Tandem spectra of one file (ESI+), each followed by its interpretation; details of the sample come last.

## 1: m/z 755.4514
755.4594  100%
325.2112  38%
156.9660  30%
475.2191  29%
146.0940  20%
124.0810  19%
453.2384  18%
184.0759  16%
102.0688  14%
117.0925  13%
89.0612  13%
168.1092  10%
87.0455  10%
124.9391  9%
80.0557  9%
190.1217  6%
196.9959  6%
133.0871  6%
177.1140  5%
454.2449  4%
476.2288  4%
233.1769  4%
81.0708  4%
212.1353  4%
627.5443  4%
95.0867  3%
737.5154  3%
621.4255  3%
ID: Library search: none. No confident formula. Small ions: 133.0871 C6H13O3+, 95.0867 C7H11+, 81.0708 C6H9+. Retention time: 7.3 min.

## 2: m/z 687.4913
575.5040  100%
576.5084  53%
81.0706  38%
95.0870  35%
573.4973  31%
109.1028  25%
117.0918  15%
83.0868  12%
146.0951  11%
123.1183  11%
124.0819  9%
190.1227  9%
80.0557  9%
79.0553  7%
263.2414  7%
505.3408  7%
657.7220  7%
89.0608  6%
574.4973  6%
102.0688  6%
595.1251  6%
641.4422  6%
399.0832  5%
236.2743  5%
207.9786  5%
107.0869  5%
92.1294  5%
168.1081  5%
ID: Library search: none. No confident formula. Small ions: 117.0918 C6H13O2+, 89.0608 C4H9O2+, 81.0706 C6H9+. Retention time: 7.3 min.

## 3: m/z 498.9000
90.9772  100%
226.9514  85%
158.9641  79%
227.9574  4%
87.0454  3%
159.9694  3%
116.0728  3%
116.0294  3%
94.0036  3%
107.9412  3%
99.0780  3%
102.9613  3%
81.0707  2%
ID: Probably not a sample metabolite as such: salt cluster ion, C7H3O10F6Na6+. Retention time: 7.3 min.

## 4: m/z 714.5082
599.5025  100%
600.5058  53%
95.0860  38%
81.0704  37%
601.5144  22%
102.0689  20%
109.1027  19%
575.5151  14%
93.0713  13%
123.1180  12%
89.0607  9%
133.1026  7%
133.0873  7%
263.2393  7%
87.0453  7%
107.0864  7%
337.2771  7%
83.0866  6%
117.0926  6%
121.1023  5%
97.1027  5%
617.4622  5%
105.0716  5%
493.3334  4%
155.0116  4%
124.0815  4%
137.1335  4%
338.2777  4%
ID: The ion is C39H73NO8P+. This scan alone may not settle the call. Retention time: 7.5 min.

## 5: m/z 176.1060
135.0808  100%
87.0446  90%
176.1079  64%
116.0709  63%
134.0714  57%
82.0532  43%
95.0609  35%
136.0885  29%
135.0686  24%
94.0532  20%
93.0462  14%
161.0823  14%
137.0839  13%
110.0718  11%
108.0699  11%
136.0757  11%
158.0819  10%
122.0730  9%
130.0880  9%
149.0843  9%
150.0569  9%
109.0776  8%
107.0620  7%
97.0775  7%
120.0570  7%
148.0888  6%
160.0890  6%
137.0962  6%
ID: Ion formula probably C11H14NO+. Retention time: 7.4 min.

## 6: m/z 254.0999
172.0968  100% (C8H14NO3+ (C2H3NaO2 lost))
87.0446  56% (C4H7O2+)
254.0995  16% (C10H17NNaO5+ (precursor))
173.1003  11%
186.1124  7% (C9H16NO3+ (CHNaO2 lost))
194.0789  6% (C8H13NNaO3+ (C2H4O2 lost))
101.0601  5% (C5H9O2+)
88.0479  3%
86.0605  3%
ID: Tentatively 2-[acetyl(2-acetyloxyethyl)amino]ethyl acetate, CC(=O)OCCN(CCOC(C)=O)C(C)=O (C10H17NO5, [M+Na]+). Retention time: 7.3 min.
Chance of each structure for C10H17NO5 [M+Na]+: 0.65 2-[acetyl(2-acetyloxyethyl)amino]ethyl acetate, CC(=O)OCCN(CCOC(C)=O)C(C)=O; 0.35 none of these

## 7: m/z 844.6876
664.6235  100% (C42H82NO4+)
262.2527  66% (C18H32N+)
280.2632  60%
665.6263  58% (C46H81O2+)
682.6342  26% (C42H84NO5+)
298.2740  23% (C18H36NO2+)
646.6132  19% (C42H80NO3+)
95.0860  15% (C7H11+)
683.6364  14% (C46H83O3+)
263.2614  13%
81.0712  11%
281.2679  11%
647.6189  10%
245.2263  10% (C18H29+)
83.0869  9%
133.1028  9%
119.0858  9% (C9H11+)
384.3839  8% (C24H50NO2+)
93.0704  8% (C7H9+)
666.6359  8%
263.2394  8%
121.1014  8% (C9H13+)
299.2786  7%
250.2570  6%
109.1027  6%
105.0714  6%
107.0871  5%
79.0555  5% (C6H7+)
ID: A weak lead: HexCer 42:1;O4, C48H93NO10, [M+H]+. Retention time: 7.6 min.

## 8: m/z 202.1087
161.0822  100% (C8H9N4+ (C2H3N lost))
128.1435  29%
202.1086  28% (C10H12N5+ (precursor))
120.0558  17% (C6H6N3+ (C4H6N2 lost))
101.0601  15%
87.0446  15%
158.0833  15%
179.0956  11%
162.0909  9%
144.1039  9%
175.1003  7%
162.9998  6%
129.1485  6%
134.0728  6% (C7H8N3+ (C3H4N2 lost))
93.0463  6%
95.0618  6%
163.0997  6%
122.0727  5% (C6H8N3+ (C4H4N2 lost))
86.0613  5%
162.1045  5%
121.0644  4%
130.0872  4%
136.0880  3%
135.0677  3%
119.0619  3%
135.0038  2%
124.0881  2%
81.0457  2%
ID: The ion is C10H12N5+. This scan alone may not settle the call. Retention time: 7.6 min.

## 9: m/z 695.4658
597.4858  100% (C37H66NaO4+ (H3PO4 lost))
598.4907  42%
575.5006  41% (C35H68NaO4+)
120.9662  36%
695.4715  36% (C37H69NaO8P+ (precursor))
95.0861  30% (C7H11+)
81.0706  29% (C6H9+)
599.5129  20%
576.5171  19%
124.0822  18%
109.1027  16%
117.0928  16%
133.0872  9%
102.0688  8%
89.0610  8%
87.0454  7% (C4H7O2+)
83.0867  7% (C6H11+)
190.1225  7%
583.9038  6%
111.0927  6%
554.3765  6%
678.6502  6%
85.1021  6% (C6H13+)
525.8608  6%
115.0763  5% (C6H11O2+)
389.2589  5%
525.3691  5% (C28H55NaO5P+)
177.1142  4%
ID: C37H69NaO8P+; most likely C37H69O8P as [M+Na]+. No structure assigned. Retention time: 7.2 min.

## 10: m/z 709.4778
134.9818  100% (CH5NaO4P+)
597.4847  62%
598.4885  30%
709.4775  28% (C38H71NaO8P+ (precursor))
575.5034  16%
81.0704  15% (C6H9+)
95.0859  13% (C7H11+)
576.5059  8%
109.1015  7% (C8H13+)
599.4969  7%
453.2363  5%
83.0861  4% (C6H11+)
93.0704  4% (C7H9+)
123.1168  4% (C9H15+)
85.1016  4% (C6H13+)
97.1014  3%
102.0677  2%
117.0911  2%
80.0550  2%
124.0809  2%
ID: Tentatively CCCCCC=CCC=CCCCCCCCCCC(=O)OC(COC(=O)CCCCCCCCCCCCC)COP(=O)(O)OC or a related isomer (C38H71O8P, [M+Na]+). Class: Glycerophospholipids. Retention time: 7.6 min.
Chance of each structure for C38H71O8P [M+Na]+: 0.21 CCCCCC=CCC=CCCCCCCCC(=O)OC(COC(=O)CCCCCCCCCCCCCCC)COP(=O)(O)OC; 0.04 CCCC=CCC=CCCCCCCCC(=O)OC(COC(=O)CCCCCCCCCCCCCCCCC)COP(=O)(O)OC; 0.03 CCCCCC=CCC=CCCCCCCCCCC(=O)OC(COC(=O)CCCCCCCCCCCCC)COP(=O)(O)OC; 0.03 CCCCCCC=CCC=CCCCCCCCC(=O)OC(COC(=O)CCCCCCCCCCCCCC)COP(=O)(O)OC; 0.69 none of these

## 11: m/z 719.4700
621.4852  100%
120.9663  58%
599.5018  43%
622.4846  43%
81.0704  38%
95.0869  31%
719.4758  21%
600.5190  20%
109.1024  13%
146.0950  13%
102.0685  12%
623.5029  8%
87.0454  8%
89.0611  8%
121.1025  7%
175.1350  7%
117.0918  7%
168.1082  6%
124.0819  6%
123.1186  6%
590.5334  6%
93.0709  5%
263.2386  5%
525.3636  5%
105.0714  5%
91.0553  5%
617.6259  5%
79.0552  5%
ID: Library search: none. No confident formula. Small ions: 117.0918 C6H13O2+, 93.0709 C7H9+, 81.0704 C6H9+. Retention time: 7.4 min.

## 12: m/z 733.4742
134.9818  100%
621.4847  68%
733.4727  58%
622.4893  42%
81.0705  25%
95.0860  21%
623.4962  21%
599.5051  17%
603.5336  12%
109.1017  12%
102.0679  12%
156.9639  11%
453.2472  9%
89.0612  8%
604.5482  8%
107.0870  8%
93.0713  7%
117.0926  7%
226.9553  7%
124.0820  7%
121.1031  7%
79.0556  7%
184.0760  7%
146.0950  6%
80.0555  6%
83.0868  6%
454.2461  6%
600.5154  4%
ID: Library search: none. No confident formula. Small ions: 109.1017 C8H13+, 95.0860 C7H11+, 81.0705 C6H9+. Retention time: 7.5 min.

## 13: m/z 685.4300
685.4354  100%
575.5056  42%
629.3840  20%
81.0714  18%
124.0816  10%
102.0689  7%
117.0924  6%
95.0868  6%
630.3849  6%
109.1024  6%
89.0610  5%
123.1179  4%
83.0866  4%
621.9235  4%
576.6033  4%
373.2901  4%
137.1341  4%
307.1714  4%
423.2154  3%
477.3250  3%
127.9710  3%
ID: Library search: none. No confident formula. Small ions: 123.1179 C9H15+, 83.0866 C6H11+. Retention time: 7.4 min.

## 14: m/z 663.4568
439.2031  100% (C26H32O4P+)
383.1411  95% (C22H24O4P+)
551.3276  89%
495.2659  73% (C30H40O4P+)
327.0780  58% (C18H16O4P+)
607.4041  39%
552.3445  34%
496.2790  29%
102.0691  29%
384.1500  22% (C22H25O4P+•)
117.0921  14%
440.2141  12% (C26H33O4P+•)
89.0609  12%
328.0863  11% (C18H17O4P+•)
124.0817  11%
146.0954  11%
608.4026  11% (C38H57O4P+•)
168.1085  8%
80.0556  7%
87.0457  7%
479.0060  7%
85.0765  7%
303.1962  7%
269.1166  6%
ID: Ion formula probably C42H64O4P+. This scan alone may not settle the call. Retention time: 7.4 min.
Chance of each structure for C42H63O4P [M+H]+: 0.34 Tris(2,4-di-tert-butylphenyl)phosphate, CC(C)(C)c1ccc(OP(=O)(Oc2ccc(C(C)(C)C)cc2C(C)(C)C)Oc2ccc(C(C)(C)C)cc2C(C)(C)C)c(C(C)(C)C)c1; 0.03 tris(3,5-ditert-butylphenyl) phosphate, CC(C)(C)c1cc(OP(=O)(Oc2cc(C(C)(C)C)cc(C(C)(C)C)c2)Oc2cc(C(C)(C)C)cc(C(C)(C)C)c2)cc(C(C)(C)C)c1; 0.03 tris[2-(2,4,4-trimethylpentan-2-yl)phenyl] phosphate, CC(C)(C)CC(C)(C)c1ccccc1OP(=O)(Oc1ccccc1C(C)(C)CC(C)(C)C)Oc1ccccc1C(C)(C)CC(C)(C)C; 0.60 none of these

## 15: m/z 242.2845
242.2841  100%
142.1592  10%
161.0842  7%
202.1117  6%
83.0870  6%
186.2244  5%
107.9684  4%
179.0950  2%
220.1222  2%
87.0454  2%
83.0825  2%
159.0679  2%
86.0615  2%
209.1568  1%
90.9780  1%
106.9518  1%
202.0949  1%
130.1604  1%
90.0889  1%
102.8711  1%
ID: Ion formula probably C16H36N+. Retention time: 7.3 min.

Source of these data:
Instrument: Q-Exactive
Run type: blank
Method: Q-Exactive LC-MS/MS
Study: 3D-Maize I
Keywords: Maize, Metabolomics, LC-MS/MS
MassIVE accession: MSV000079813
